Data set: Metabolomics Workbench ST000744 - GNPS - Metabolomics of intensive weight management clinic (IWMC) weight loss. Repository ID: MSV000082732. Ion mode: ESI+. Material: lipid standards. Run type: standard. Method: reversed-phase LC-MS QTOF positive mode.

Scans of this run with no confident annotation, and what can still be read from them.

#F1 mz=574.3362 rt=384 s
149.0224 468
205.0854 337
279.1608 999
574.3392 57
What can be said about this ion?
Candidate ion formulas, none certain: C32H48NO8+, score 0.23. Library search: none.

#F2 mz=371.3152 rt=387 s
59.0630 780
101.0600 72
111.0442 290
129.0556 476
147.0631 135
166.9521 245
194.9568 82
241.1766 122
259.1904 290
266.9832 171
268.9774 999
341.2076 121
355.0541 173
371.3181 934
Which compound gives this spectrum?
Fragments with one fitting formula: 111.0442 C6H7O2+, 101.0600 C5H9O2+. No confident formula. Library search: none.

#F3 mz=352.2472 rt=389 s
59.0632 37
74.0970 999 C4H12N+
352.2470 567 C20H34NO4+ precursor
Best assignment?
The ion is C20H34NO4+. A better scan would help confirm this. Confidence 0.95.

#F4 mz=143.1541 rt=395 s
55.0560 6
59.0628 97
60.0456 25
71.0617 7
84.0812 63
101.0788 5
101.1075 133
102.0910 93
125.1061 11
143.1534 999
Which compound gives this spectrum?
C8H19N2+; most likely C8H18N2 as [M+H]+. No structure assigned.

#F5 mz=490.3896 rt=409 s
83.0853 30 C6H11+
83.0928 14
88.1120 14
100.1122 554 C6H14N+
102.1253 31
167.0298 27
430.1242 32
455.1816 33
490.3914 999 C30H52NO4+ precursor
Which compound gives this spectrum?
C30H52NO4+; most likely C30H51NO4 as [M+H]+. No structure assigned. A better scan would help confirm this. Confidence 0.71.

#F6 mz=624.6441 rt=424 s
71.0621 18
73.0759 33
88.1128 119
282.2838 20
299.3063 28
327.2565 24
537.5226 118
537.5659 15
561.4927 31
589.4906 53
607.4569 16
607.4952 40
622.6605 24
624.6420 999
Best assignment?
Fragments with one fitting formula: 88.1128 C5H14N+, 73.0759 C3H9N2+. No confident formula. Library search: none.

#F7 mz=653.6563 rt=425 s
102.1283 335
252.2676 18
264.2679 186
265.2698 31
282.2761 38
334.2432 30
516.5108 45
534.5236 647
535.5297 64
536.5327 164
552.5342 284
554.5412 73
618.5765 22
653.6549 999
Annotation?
Fragments with one fitting formula: 102.1283 C6H16N+. Candidate ion formulas, none certain: C41H85N2O3+, score 0.21. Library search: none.

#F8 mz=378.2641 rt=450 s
83.0859 93 C6H11+
88.1134 76
100.1124 952 C6H14N+
102.1279 53 C6H16N+
217.0573 51
256.9636 216
257.9676 143
262.0448 60
325.2270 59
343.2268 89 C22H31O3+ (loss of H2O + NH3)
361.2602 66
361.3072 41
361.3310 50
378.2648 999 C22H36NO4+ precursor
Which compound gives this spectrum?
C22H36NO4+; most likely C22H35NO4 as [M+H]+. No structure assigned. Confidence 0.80.

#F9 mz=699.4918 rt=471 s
426.3224 7
552.4947 5
579.5342 154 C35H72NaO4+
601.5172 217 C37H70NaO4+ (loss of H3PO4)
699.4933 999 C37H73NaO8P+ precursor
Which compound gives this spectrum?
Probably PA 34:0, C37H73O8P, as [M+Na]+. Confidence 0.87.

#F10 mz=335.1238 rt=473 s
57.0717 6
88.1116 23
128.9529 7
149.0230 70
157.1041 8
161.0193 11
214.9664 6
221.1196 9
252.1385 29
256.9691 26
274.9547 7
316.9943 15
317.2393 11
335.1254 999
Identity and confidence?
The ion is C19H20NaO4+. This ion alone may not settle the call.

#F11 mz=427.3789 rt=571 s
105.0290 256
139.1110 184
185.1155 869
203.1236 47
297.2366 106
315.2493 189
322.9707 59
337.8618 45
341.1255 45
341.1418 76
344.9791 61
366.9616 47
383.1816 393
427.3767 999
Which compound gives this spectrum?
The ion is C26H51O4+. A better scan would help confirm this.

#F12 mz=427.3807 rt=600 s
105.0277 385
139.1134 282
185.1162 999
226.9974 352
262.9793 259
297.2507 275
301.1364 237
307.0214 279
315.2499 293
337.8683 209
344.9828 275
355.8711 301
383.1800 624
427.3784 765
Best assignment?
Best ion formula, uncertain: C26H51O4+. The call may need more than this one scan.

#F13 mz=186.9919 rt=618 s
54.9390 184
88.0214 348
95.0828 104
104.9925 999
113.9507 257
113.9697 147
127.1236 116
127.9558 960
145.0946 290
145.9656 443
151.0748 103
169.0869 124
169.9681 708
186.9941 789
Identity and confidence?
No confident formula. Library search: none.

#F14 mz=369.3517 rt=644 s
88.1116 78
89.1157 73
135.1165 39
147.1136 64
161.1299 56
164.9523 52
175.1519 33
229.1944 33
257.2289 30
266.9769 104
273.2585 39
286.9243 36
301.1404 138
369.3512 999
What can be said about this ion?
The ion is C27H45+. A better scan would help confirm this.

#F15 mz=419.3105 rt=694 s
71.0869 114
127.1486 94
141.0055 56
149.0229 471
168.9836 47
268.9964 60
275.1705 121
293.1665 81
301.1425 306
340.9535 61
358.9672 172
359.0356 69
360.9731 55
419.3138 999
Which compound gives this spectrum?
Fragments with one fitting formula: 127.1486 C9H19+. No confident formula. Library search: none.

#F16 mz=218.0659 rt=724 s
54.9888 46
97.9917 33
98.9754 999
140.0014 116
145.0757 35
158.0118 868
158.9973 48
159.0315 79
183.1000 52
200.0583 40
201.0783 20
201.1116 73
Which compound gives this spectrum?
Probably not a sample metabolite as such: calcium adduct ion, CaC5H17NO4Na+. Confidence 0.55.

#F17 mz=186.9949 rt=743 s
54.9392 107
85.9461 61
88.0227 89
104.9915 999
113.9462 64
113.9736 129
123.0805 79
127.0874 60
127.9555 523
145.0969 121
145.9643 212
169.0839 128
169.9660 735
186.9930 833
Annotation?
No confident formula. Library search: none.
